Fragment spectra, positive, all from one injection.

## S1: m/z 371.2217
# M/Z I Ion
58.063 11
93.070 31 C7H9+
103.037 8
109.102 10 C8H13+
129.069 15 C10H9+
142.078 17 C11H10+•
143.084 40
156.093 18 C12H12+•
157.063 8
157.101 76 C12H13+
171.078 9
171.117 29 C13H15+
184.089 10
185.095 14
186.100 13
194.133 12
197.133 8 C15H17+
199.112 100 C14H15O+
200.116 34
225.127 11 C16H17O+
247.146 10
325.215 9
ID: Best ion formula, uncertain: C23H31O4+. A better scan would help confirm this. Confidence 0.88. RT = 479 s

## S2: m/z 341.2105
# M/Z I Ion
55.054 16 C4H7+
57.071 23 C4H9+
58.066 29
69.067 21
81.070 28 C6H9+
87.044 21 C4H7O2+
105.070 23 C8H9+
117.069 14 C9H9+
130.072 24
143.085 31 C11H11+
145.101 42 C11H13+
155.084 100
158.070 21
159.116 21 C12H15+
169.102 36 C13H13+
173.097 25 C12H13O+
183.117 14 C14H15+
185.129 15
187.113 22
195.114 18
208.122 17
211.143 19
ID: Composition C22H29O3+; not identified further. Likely class: Prenol lipids. Confidence 0.97. RT = 480 s

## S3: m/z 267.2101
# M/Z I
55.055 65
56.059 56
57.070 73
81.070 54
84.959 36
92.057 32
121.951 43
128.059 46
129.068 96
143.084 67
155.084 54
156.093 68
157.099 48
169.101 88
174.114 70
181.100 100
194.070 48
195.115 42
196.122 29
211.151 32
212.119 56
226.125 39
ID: Best ion formula, uncertain: C20H27+. Some main peaks are unassigned, so the spectrum may be mixed. RT = 483 s

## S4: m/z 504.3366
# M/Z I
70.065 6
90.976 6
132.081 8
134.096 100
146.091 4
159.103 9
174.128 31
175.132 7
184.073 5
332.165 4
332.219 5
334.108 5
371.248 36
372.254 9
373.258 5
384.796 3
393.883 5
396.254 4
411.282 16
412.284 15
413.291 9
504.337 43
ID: Low-mass fragments fit 134.096 C9H12N+, 132.081 C9H10N+, 70.065 C4H8N+. RT = 487 s

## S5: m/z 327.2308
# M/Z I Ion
59.049 18 C3H7O+
81.072 26
95.087 18
105.071 35 C8H9+
107.086 34 C8H11+
109.100 17
117.070 100 C9H9+
118.074 28
119.086 30 C9H11+
120.088 18
128.063 27
131.085 58 C10H11+
133.101 39 C10H13+
134.104 17
141.070 18 C11H9+
142.079 28
148.052 17 C9H8O2+•
159.116 54 C12H15+
163.076 83 C10H11O2+
170.107 22
196.123 23
228.888 21
ID: Composition C22H31O2+; not identified further. A better scan would help confirm this. Confidence 0.95. RT = 492 s

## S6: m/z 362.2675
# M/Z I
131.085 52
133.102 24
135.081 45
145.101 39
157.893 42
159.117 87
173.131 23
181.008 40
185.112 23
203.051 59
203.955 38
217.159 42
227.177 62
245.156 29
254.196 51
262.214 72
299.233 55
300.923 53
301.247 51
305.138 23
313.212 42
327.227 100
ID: Composition C22H36NO3+; not identified further. A better scan would help confirm this. Some main peaks are unassigned, so the spectrum may be mixed. RT = 492 s

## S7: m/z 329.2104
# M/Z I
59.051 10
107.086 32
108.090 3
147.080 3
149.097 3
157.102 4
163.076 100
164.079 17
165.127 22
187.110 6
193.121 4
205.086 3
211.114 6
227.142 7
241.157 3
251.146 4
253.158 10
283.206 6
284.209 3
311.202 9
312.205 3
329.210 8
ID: Composition C21H29O3+; not identified further. A better scan would help confirm this. RT = 495 s

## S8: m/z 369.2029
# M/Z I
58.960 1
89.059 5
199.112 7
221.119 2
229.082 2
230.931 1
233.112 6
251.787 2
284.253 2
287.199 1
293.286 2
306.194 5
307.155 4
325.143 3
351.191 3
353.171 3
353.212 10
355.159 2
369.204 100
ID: Composition C21H30NaO4+; not identified further. A better scan would help confirm this. RT = 499 s

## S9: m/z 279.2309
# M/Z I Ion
55.054 18 C4H7+
57.033 10 C3H5O+
57.069 27 C4H9+
67.055 100 C5H7+
71.050 11 C4H7O+
81.069 61 C6H9+
85.101 10 C6H13+
93.071 22 C7H9+
94.073 13
95.087 65
96.089 38
109.101 22 C8H13+
121.103 10
123.117 29 C9H15+
135.082 12
136.120 13
137.132 42 C10H17+
149.136 13
159.117 16
201.105 20
218.875 10
223.110 11
ID: Best ion formula, uncertain: C18H31O2+. A better scan would help confirm this. Confidence 0.89. RT = 501 s

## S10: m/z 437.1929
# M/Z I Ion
55.054 4
67.055 73 C5H7+
69.070 7 C5H9+
79.054 6 C6H7+
81.070 63 C6H9+
82.073 5
83.085 3
91.054 5 C7H7+
93.069 6 C7H9+
95.085 56 C7H11+
96.089 4
102.089 3
105.068 3
107.085 7 C8H11+
109.101 21 C8H13+
121.101 3
145.102 5 C11H13+
149.132 4 C11H17+
161.107 100
162.112 6
331.217 4
437.195 3 precursor
ID: Best ion formula, uncertain: C24H30NaO6+. A better scan would help confirm this. Confidence 0.69. RT = 502 s.
Candidates for C24H30O6 [M+Na]+, with the chance of each: Eplerenone, COC(=O)C1CC2=CC(=O)CCC2(C)C23OC2CC2(C)C(CCC24CCC(=O)O4)C13: 0.28; something else: 0.72

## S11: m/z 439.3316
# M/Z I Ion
55.054 19 C4H7+
57.070 3
67.055 56 C5H7+
68.057 4
69.070 6 C5H9+
77.038 5 C6H5+
81.070 45 C6H9+
83.086 7 C6H11+
85.064 4
93.070 9 C7H9+
95.086 63 C7H11+
109.101 17 C8H13+
119.085 12 C9H11+
120.080 8 C8H10N+
121.103 4
131.086 3
147.114 3
161.107 100 C10H13N2+
162.110 12
173.132 4
205.164 3
284.996 4
ID: Best ion formula, uncertain: C28H43N2O2+. Confidence 0.54. RT = 502 s

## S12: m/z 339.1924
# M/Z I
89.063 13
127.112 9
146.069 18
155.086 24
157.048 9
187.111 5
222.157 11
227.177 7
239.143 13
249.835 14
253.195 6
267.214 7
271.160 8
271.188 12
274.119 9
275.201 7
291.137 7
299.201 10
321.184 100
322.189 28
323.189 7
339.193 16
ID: Best ion formula, uncertain: C20H28NaO3+. RT = 506 s

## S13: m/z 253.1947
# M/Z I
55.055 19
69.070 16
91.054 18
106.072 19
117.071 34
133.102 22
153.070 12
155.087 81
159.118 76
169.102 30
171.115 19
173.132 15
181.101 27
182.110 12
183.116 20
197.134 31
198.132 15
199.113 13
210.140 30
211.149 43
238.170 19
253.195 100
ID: Composition C19H25+; not identified further. A better scan would help confirm this. RT = 506 s

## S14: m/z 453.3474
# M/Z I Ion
67.054 5 C5H7+
69.070 2
81.069 5 C6H9+
95.085 13 C7H11+
107.086 5 C8H11+
109.101 9 C8H13+
123.080 3
123.116 8 C9H15+
135.118 3
137.134 4
145.102 3
151.147 6 C11H19+
173.130 3
175.123 100 C11H15N2+
176.126 13
177.128 3
279.234 9
280.235 2
281.084 2
453.348 6 precursor
ID: Best ion formula, uncertain: C29H45N2O2+. Confidence 0.82. RT = 509 s

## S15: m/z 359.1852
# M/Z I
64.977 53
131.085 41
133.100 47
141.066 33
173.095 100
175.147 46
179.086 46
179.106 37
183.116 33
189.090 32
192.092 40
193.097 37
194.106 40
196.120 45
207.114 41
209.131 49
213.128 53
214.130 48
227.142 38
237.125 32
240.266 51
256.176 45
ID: Best ion formula, uncertain: C21H27O5+. RT = 510 s

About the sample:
Source: Tolypocladium inflatum
Mass spectrometer: 6545 Q-TOF LC/MS
Preparation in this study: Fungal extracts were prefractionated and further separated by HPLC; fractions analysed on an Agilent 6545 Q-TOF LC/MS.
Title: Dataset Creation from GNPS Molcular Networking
